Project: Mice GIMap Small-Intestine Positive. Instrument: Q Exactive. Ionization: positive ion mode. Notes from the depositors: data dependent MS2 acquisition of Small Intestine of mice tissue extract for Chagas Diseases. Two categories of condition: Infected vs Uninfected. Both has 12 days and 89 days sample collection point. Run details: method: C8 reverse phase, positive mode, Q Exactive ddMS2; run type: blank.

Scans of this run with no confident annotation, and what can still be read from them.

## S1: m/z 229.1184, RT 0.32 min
less abundant [10-40%]: m/z 72.081 [C4H10N+],80.945,84.044 [C4H6NO+],116.966,136.931,142.982,154.942,168.998,183.113 [C9H15N2O2+ loss of CH2O2],199.008,211.009
abundant [40-100%]: m/z 70.065 [C4H8N+],154.982,181.097 [C9H13N2O2+ loss of CH4O2]
Annotation: [M+H]+ of C10H16N2O4; a weak lead is Pyroglutamylvaline, CC(C)C(NC(=O)C1CCC(=O)N1)C(=O)O or something close to it. This scan alone may not settle the call.
Possible structures for C10H16N2O4 [M+H]+ (probability): Pyroglutamylvaline, CC(C)C(NC(=O)C1CCC(=O)N1)C(=O)O 0.08; 3-(3,6-dioxo-5-propan-2-ylpiperazin-2-yl)propanoic acid, CC(C)C1NC(=O)C(CCC(=O)O)NC1=O 0.05; other 0.87

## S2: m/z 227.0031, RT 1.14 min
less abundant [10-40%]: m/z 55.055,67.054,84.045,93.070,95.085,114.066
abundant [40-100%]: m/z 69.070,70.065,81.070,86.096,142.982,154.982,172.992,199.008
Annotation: Neutral losses: CO to 199.008.

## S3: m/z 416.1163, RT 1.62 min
low abundance [0-10%]: m/z 69.094,179.938,250.001,294.093,295.079 [C12H16NaO7+],298.929,370.009
less abundant [10-40%]: m/z 356.095 [C13H19NNaO9+ loss of C2H4O2]
abundant [40-100%]: m/z 338.085 [C13H17NNaO8+ loss of C2H6O3],398.105 [C15H21NNaO10+ loss of H2O],416.117 [precursor]
Annotation: Likely formula C15H23NO11 ([M+Na]+, ion C15H23NNaO11+).
Possible structures for C15H23NO11 [M+Na]+ (probability): CC(=O)NC1C(O)CC(O)(C(=O)O)OC1C(OC(C)=O)C(O)COC(C)=O 0.13; CC(=O)NC1C(O)CC(O)(C(=O)O)OC1C(O)C(COC(C)=O)OC(C)=O 0.08; CC(=O)NC(C(O)CC(=O)C(=O)O)C(O)C(OC(C)=O)C(O)COC(C)=O 0.04; CC(=O)NC1C(OC(C)=O)CC(O)(C(=O)O)OC1C(O)C(O)COC(C)=O (in silico) 0.03; other 0.72

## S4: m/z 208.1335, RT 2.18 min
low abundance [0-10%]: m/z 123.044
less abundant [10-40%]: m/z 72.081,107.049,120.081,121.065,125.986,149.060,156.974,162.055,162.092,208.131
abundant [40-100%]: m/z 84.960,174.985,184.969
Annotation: Ion formula probably C12H18NO2+. This spectrum alone may not be enough to confirm it. Much of the strong signal is not assigned to this ion.

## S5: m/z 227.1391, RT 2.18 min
less abundant [10-40%]: m/z 67.055 [C5H7+],81.070 [C6H9+],84.044 [C4H6NO+],86.060 [C4H8NO+],93.070 [C7H9+],95.086 [C7H11+],114.066,142.982,199.008,227.142 [precursor]
abundant [40-100%]: m/z 69.070 [C5H9+],70.065 [C4H8N+],86.096 [C5H12N+],154.982
Annotation: Likely formula C11H18N2O3 ([M+H]+, ion C11H19N2O3+).
Possible structures for C11H18N2O3 [M+H]+ (probability): Amobarbital, CCC1(CCC(C)C)C(=O)N=C(O)NC1=O 0.08; cyclo(2-Hydroxy-Pro-Leu), CC(C)CC1NC(=O)C2(O)CCCN2C1=O 0.03; other 0.89

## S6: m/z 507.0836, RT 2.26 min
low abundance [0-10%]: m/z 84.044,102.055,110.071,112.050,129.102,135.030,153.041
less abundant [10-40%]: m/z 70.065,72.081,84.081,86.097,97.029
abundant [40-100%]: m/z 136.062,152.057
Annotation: Low-mass fragments fit 136.062 C5H6N5+, 135.030 C5H3N4O+, 129.102 C6H13N2O+, 112.050 C4H6N3O+, 110.071 C5H8N3+, 97.029 C5H5O2+, 86.097 C5H12N+, 84.081 C5H10N+, 84.044 C4H6NO+, 72.081 C4H10N+, 70.065 C4H8N+. Often a marker: 136.062 (protonated adenine), 86.097 (leucine or isoleucine immonium), 70.065 (proline immonium); isomers are possible.

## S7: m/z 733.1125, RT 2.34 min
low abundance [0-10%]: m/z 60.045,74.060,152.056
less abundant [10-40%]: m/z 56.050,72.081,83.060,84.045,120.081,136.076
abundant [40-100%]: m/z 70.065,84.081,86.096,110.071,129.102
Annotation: Low-mass fragments fit 136.076 C8H10NO+, 129.102 C6H13N2O+, 120.081 C8H10N+, 110.071 C5H8N3+, 86.096 C5H12N+, 84.081 C5H10N+, 84.045 C4H6NO+, 83.060 C4H7N2+, 74.060 C3H8NO+, 72.081 C4H10N+, 70.065 C4H8N+, 56.050 C3H6N+. Often a marker: 120.081 (phenylalanine immonium), 110.071 (histidine immonium), 86.096 (leucine or isoleucine immonium); isomers are possible.

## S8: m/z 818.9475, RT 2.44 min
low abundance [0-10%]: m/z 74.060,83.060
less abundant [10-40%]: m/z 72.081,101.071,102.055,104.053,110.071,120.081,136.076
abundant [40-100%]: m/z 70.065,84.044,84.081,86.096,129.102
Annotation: Low-mass fragments fit 136.076 C8H10NO+, 129.102 C6H13N2O+, 120.081 C8H10N+, 110.071 C5H8N3+, 102.055 C4H8NO2+, 101.071 C4H9N2O+, 86.096 C5H12N+, 84.081 C5H10N+, 84.044 C4H6NO+, 83.060 C4H7N2+, 74.060 C3H8NO+, 72.081 C4H10N+, 70.065 C4H8N+. Often a marker: 120.081 (phenylalanine immonium), 110.071 (histidine immonium), 86.096 (leucine or isoleucine immonium); isomers are possible.
